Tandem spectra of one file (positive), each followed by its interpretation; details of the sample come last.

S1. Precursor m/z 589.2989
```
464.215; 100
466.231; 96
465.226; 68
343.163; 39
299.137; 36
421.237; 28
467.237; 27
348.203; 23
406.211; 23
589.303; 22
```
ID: Ion C33H41N4O6+, likely [M+H]+ of C33H40N4O6; structure open. Class: Tetrapyrroles and derivatives. Estimated probability 0.82. RT = 302 s.
Candidates for C33H40N4O6 [M+H]+, with the chance of each: CC=C1C(=CC2=NC(=Cc3[nH]c(CC4NC(=O)C(CC)=C4C)c(C)c3CCC(=O)O)C(CCC(=O)O)=C2C)NC(=O)C1C (in silico) (0.13) | something else (0.87)
Assigned peaks: 589.303 = C33H41N4O6+ precursor | 466.231 = C26H32N3O5+ | 465.226 = C28H33O6+ | 464.215 = C26H30N3O5+ | 406.211 = C24H28N3O3+ | 348.203 = C19H28N2O4+• | 343.163 = C19H23N2O4+ | 299.137 = C17H19N2O3+

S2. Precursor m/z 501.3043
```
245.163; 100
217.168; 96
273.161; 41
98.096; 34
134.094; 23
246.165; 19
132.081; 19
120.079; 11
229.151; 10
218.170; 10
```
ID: Ion formula probably C27H41N4O5+. A better scan would help confirm this. Estimated probability 0.82. RT = 270 s.
Assigned peaks: 273.161 = C16H21N2O2+ | 132.081 = C9H10N+ | 98.096 = C6H12N+

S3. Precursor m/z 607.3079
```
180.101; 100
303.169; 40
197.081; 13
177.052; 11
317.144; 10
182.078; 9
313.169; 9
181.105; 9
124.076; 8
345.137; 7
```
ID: Ion C33H43N4O7+, likely [M+H]+ of C33H42N4O7; structure open. Class: Tetrapyrroles and derivatives. A better scan would help confirm this. Estimated probability 0.78. RT = 277 s.
Assigned peaks: 317.144 = C12H21N4O6+ | 313.169 = C22H21N2+ | 303.169 = C17H23N2O3+ | 180.101 = C10H14NO2+ | 177.052 = C8H7N3O2+• | 124.076 = C7H10NO+

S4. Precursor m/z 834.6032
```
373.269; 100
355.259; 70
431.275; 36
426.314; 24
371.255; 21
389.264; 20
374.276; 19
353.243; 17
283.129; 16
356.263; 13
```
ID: Ion formula probably C48H84NO10+. This ion alone may not settle the call. Much of the strong signal is not assigned to this ion. RT = 304 s

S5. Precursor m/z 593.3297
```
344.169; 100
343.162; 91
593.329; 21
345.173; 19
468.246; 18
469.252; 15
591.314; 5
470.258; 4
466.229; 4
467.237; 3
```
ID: Ion C33H45N4O6+, likely [M+H]+ of C33H44N4O6; structure open. Class: Tetrapyrroles and derivatives. Estimated probability 0.88. RT = 272 s.
Candidates for C33H44N4O6 [M+H]+, with the chance of each: CCC1=C(C)C(=O)NC1CC1=NC(=Cc2[nH]c(CC3NC(=O)C(CC)C3C)c(C)c2CCC(=O)O)C(CCC(=O)O)=C1C (in silico) (0.12) | CCC=C(C)C(Cc1[nH]c(C=C2N=C(CC3NC(=O)C(C)=C3CC)C(C)=C2CCC(=O)O)c(CCC(=O)O)c1C)NC=O (0.04) | something else (0.84)
Assigned peaks: 593.329 = C33H45N4O6+ precursor | 468.246 = C26H34N3O5+ | 344.169 = C14H24N4O6+• | 343.162 = C14H23N4O6+

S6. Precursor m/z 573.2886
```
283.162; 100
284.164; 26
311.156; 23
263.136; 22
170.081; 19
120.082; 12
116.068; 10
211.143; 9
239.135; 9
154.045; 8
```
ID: Ion formula probably C29H41N4O8+. A better scan would help confirm this. Estimated probability 0.76. RT = 306 s.
Assigned peaks: 239.135 = C7H19N4O5+ | 211.143 = C11H19N2O2+ | 170.081 = C8H12NO3+

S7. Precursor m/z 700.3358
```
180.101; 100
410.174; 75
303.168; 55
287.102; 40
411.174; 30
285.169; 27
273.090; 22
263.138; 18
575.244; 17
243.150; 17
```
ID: Ion formula probably C35H50N5O8S+. Estimated probability 0.58. RT = 278 s.
Candidates for C35H49N5O8S [M+H]+, with the chance of each: CCC1=C(C)C(Cc2[nH]c(Cc3[nH]c(CC4NC(=O)C(C)=C4CC)c(C)c3CCC(=O)O)c(CCC(=O)NCCS(=O)(=O)O)c2C)NC1=O (in silico) (0.06) | COc1ccc(CC2NC(=O)C(CC(C)C)NC(=O)CCCN(C(=O)c3cccc(S(C)(=O)=O)c3)CCCNC(=O)C(C)N(C)C2=O)cc1 (0.06) | something else (0.88)
Assigned peaks: 410.174 = C19H28N3O5S+ | 263.138 = C14H19N2O3+ | 243.150 = C15H19N2O+ | 180.101 = C10H14NO2+

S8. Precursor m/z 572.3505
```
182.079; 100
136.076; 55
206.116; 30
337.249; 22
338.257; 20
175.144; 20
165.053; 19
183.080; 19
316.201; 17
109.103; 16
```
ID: No annotation. RT = 290 s

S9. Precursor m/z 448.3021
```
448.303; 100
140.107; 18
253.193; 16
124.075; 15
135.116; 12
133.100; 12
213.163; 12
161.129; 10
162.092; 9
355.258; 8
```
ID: Low-mass fragments fit 135.116 C10H15+. RT = 306 s

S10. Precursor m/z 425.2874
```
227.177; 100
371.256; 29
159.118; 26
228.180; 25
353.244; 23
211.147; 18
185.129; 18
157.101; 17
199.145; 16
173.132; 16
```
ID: Losses from the precursor: 3 H2O to 371.256. Low-mass fragments fit 173.132 C13H17+, 157.101 C12H13+. RT = 279 s

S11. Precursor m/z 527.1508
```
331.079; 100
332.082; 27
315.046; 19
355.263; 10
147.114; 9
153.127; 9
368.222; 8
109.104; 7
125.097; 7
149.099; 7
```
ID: Ion formula probably C25H28NaO11+. Estimated probability 0.53. RT = 292 s.
Assigned peaks: 315.046 = C14H12NaO7+ | 153.127 = C10H17O+

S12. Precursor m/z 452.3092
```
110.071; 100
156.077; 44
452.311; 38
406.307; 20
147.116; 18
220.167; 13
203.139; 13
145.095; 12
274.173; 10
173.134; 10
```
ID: Composition C24H42N3O5+; not identified further. A better scan would help confirm this. Estimated probability 0.96. RT = 285 s.
Assigned peaks: 452.311 = C24H42N3O5+ precursor | 406.307 = C23H40N3O3+ | 203.139 = C9H19N2O3+ | 156.077 = C6H10N3O2+ | 147.116 = C11H15+ | 110.071 = C5H8N3+

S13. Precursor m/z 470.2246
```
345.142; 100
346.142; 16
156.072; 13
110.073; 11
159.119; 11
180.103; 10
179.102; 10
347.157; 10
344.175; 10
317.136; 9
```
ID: Unassigned. RT = 276 s

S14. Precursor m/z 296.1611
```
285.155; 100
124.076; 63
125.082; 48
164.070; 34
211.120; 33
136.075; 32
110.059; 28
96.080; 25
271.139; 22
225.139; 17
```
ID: Low-mass fragments fit 124.076 C7H10NO+. RT = 275 s

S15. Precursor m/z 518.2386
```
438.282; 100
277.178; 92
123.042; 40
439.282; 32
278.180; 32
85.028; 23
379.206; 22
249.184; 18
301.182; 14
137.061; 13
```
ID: Ion C24H40NO9S+, likely [M+H]+ of C24H39NO9S; structure open. Estimated probability 0.76. RT = 289 s.
Candidates for C24H39NO9S [M+H]+, with the chance of each: C[N+](C)(C)CC(CC(=O)[O-])OC(=O)CCCCCCCCCCc1cc(O)cc(OS(=O)(=O)O)c1 (in silico) (0.22) | something else (0.78)
Assigned peaks: 438.282 = C24H40NO6+ | 301.182 = C16H29O3S+ | 277.178 = C17H25O3+ | 249.184 = C16H25O2+ | 85.028 = C4H5O2+

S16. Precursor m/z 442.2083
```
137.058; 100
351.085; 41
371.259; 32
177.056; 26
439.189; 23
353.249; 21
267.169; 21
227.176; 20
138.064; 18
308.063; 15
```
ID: Unknown. RT = 291 s

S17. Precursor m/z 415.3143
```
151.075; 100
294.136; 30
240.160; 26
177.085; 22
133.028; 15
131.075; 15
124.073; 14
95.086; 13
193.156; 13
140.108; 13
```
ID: Low-mass fragments fit 95.086 C7H11+. RT = 267 s

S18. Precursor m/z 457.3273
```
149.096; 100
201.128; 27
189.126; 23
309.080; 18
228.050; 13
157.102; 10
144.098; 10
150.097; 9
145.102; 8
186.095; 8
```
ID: Composition C29H45O4+; not identified further. A better scan would help confirm this. Estimated probability 0.92. RT = 294 s.
Assigned peaks: 157.102 = C12H13+ | 149.096 = C10H13O+ | 145.102 = C11H13+

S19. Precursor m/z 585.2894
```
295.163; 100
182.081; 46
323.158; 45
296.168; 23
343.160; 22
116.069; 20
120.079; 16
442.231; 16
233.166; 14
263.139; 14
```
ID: Ion C30H41N4O8+, likely [M+H]+ of C30H40N4O8; structure open. A better scan would help confirm this. Estimated probability 0.71. RT = 278 s.
Assigned peaks: 343.160 = C14H23N4O6+ | 323.158 = C16H23N2O5+ | 263.139 = C14H19N2O3+ | 182.081 = C9H12NO3+

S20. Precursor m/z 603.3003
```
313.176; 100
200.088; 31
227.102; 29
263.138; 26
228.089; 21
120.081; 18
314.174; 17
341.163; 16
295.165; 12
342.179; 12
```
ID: Ion C30H43N4O9+, likely [M+H]+ of C30H42N4O9; structure open. Estimated probability 0.89. RT = 274 s.
Assigned peaks: 341.163 = C20H23NO4+• | 314.174 = C19H24NO3+ | 313.176 = C15H25N2O5+ | 295.165 = C15H23N2O4+ | 263.138 = C14H19N2O3+ | 228.089 = C13H12N2O2+• | 227.102 = C10H15N2O4+ | 200.088 = C4H14N3O6+ | 120.081 = C8H10N+

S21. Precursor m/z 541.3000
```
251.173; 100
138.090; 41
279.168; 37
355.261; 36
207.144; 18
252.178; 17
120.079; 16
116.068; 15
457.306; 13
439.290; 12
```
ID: Ion formula probably C29H41N4O6+. A better scan would help confirm this. Estimated probability 0.72. RT = 306 s.
Assigned peaks: 457.306 = C27H41N2O4+ | 207.144 = C7H19N4O3+ | 138.090 = C6H10N4+•

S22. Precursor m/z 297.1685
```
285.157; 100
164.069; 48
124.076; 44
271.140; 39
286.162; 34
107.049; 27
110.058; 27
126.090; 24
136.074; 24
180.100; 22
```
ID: Low-mass fragments fit 124.076 C7H10NO+, 107.049 C7H7O+. RT = 273 s

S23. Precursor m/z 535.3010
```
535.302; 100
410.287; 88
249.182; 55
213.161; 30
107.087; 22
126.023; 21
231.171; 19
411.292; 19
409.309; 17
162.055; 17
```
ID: Ion formula probably C25H47N2O8S+. A better scan would help confirm this. RT = 280 s

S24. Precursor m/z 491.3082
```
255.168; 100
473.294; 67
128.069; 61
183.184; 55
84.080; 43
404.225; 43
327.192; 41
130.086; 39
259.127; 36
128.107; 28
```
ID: Ion formula probably C27H43N2O6+. A better scan would help confirm this. Estimated probability 0.77. RT = 311 s.
Candidates for C27H42N2O6 [M+H]+, with the chance of each: CC12CCC(=O)C=C1CCC1C2C(O)CC2(C)C1CCC2(O)C(=O)COC(=O)C(N)CCCCN (0.15) | something else (0.85)
Assigned peaks: 327.192 = C16H27N2O5+ | 259.127 = C11H19N2O5+ | 183.184 = C11H23N2+ | 130.086 = C6H12NO2+ | 128.107 = C7H14NO+ | 84.080 = C5H10N+

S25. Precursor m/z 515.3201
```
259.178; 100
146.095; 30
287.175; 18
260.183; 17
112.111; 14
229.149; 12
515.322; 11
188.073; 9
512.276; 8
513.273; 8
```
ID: Ion formula probably C28H43N4O5+. A better scan would help confirm this. Estimated probability 0.79. RT = 308 s.
Assigned peaks: 515.322 = C28H43N4O5+ precursor | 287.175 = C17H23N2O2+ | 112.111 = C7H14N+

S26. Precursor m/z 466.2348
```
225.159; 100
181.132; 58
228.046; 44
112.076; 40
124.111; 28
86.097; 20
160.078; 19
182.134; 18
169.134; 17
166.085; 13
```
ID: Ion C23H36N3O5S+, likely [M+H]+ of C23H35N3O5S; structure open. Estimated probability 0.87. RT = 286 s.
Assigned peaks: 228.046 = C13H10NOS+ | 225.159 = C12H21N2O2+ | 169.134 = C9H17N2O+ | 166.085 = C9H12NO2+ | 124.111 = C8H14N+ | 112.076 = C6H10NO+ | 86.097 = C5H12N+

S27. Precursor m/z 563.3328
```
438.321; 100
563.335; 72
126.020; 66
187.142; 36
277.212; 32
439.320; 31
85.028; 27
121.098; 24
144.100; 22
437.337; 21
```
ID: Ion formula probably C27H51N2O8S+. A better scan would help confirm this. Estimated probability 0.67. RT = 306 s.
Candidates for C27H50N2O8S [M+H]+, with the chance of each: C[N+](C)(C)CC(CC(=O)[O-])OC(=O)CCCCCCCC=CCCCCCCCC(=O)NCCS(=O)(=O)O (in silico) (0.11) | something else (0.89)
Assigned peaks: 563.335 = C27H51N2O8S+ precursor | 439.320 = C21H47N2O5S+ | 437.337 = C25H45N2O4+ | 277.212 = C13H29N2O4+ | 121.098 = C4H13N2O2+ | 85.028 = C4H5O2+

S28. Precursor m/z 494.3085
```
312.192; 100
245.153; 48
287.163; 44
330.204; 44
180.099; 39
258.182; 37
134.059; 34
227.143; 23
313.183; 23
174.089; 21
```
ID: Ion formula probably C27H44NO7+. A better scan would help confirm this. Estimated probability 0.76. RT = 288 s.
Assigned peaks: 312.192 = C17H28O5+• | 287.163 = C18H23O3+ | 245.153 = C16H21O2+ | 227.143 = C16H19O+ | 134.059 = C8H8NO+

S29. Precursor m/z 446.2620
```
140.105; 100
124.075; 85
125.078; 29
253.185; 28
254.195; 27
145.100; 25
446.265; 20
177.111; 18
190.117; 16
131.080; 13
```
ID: Low-mass fragments fit 145.100 C11H13+. RT = 305 s

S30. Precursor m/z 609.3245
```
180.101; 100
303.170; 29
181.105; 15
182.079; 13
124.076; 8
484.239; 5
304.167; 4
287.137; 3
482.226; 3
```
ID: Ion C33H45N4O7+, likely [M+H]+ of C33H44N4O7; structure open. Class: Tetrapyrroles and derivatives. Estimated probability 0.85. RT = 285 s.
Candidates for C33H44N4O7 [M+H]+, with the chance of each: CCC1=C(C)C(Cc2[nH]c(Cc3[nH]c(CC4NC(=O)C(C)=C4CCO)c(C)c3CCC(=O)O)c(CCC(=O)O)c2C)NC1=O (0.30) | CC=C1C(=O)NC(Cc2[nH]c(Cc3[nH]c(=CC4NC(=O)C(C)C4CC)c(=CO)c3CCC(=O)O)c(CCC(=O)O)c2C)C1C (0.04) | CCC1C(=O)NC(Cc2[nH]c(Cc3[nH]c(C=C4NC(=O)C(C)C4CC)c(C)c3CCC(=O)O)c(CCC(=O)O)c2C)C1=CO (0.04) | something else (0.62)
Assigned peaks: 303.170 = C17H23N2O3+ | 124.076 = C7H10NO+

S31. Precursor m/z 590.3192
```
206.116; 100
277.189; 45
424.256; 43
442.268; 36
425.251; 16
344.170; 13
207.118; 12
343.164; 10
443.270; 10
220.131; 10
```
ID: Ion formula probably C34H44N3O6+. Estimated probability 0.57. RT = 271 s.
Candidates for C34H43N3O6 [M+H]+, with the chance of each: O=C(CCc1ccc(O)cc1)NCCCCN(CCCNC(=O)CCc1ccc(O)cc1)C(=O)CCc1ccc(O)cc1 (in silico) (0.14) | something else (0.86)
Assigned peaks: 442.268 = C25H36N3O4+ | 425.251 = C21H35N3O6+• | 343.164 = C19H23N2O4+

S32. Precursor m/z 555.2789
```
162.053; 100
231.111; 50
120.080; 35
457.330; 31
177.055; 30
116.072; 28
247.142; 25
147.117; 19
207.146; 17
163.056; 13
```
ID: Ion C29H39N4O7+, likely [M+H]+ of C29H38N4O7; structure open. A better scan would help confirm this. Estimated probability 0.79. RT = 291 s.
Candidates for C29H38N4O7 [M+H]+, with the chance of each: CC(C)CC(N)C(=O)NC(C(=O)NC(Cc1ccccc1)C(=O)N1CCCC1C(=O)O)C(O)c1ccc(O)cc1 (in silico) (0.10) | something else (0.90)
Assigned peaks: 231.111 = C13H15N2O2+ | 177.055 = C10H9O3+ | 162.053 = C7H6N4O+• | 147.117 = C11H15+ | 120.080 = C8H10N+

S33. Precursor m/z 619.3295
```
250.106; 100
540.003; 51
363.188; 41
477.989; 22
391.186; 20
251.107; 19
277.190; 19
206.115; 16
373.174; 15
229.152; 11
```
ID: Ion formula probably C31H47N4O9+. Estimated probability 0.54. RT = 267 s.
Assigned peaks: 391.186 = C20H27N2O6+ | 373.174 = C20H25N2O5+ | 363.188 = C14H27N4O7+ | 277.190 = C16H25N2O2+

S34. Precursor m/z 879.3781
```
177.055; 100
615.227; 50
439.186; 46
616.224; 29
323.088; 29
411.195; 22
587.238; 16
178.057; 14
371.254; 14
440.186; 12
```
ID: Ion formula probably C48H55N4O12+. A better scan would help confirm this. Estimated probability 0.72. RT = 280 s.
Assigned peaks: 439.186 = C24H27N2O6+ | 371.254 = C19H35N2O5+ | 323.088 = C14H15N2O7+ | 177.055 = C10H9O3+

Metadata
Organism or sample type: Mus musculus
MS platform: maXis
Study design: Mouse fecal samples were collected longitudinally before and after antibiotic treatment, with mice gavaged with different bile acids. The design follows each mouse over time: pre-antibiotic, during treatment, and recovery.
Preparation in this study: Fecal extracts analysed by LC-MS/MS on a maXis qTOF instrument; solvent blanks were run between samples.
Sample metadata: method: maXis qTOF, LC-MS/MS; material: feces; time: before antibiotics; treatment: antibiotics (ampicillin, vancomycin, neomycin, metronidazole) and bile acid gavage
Study: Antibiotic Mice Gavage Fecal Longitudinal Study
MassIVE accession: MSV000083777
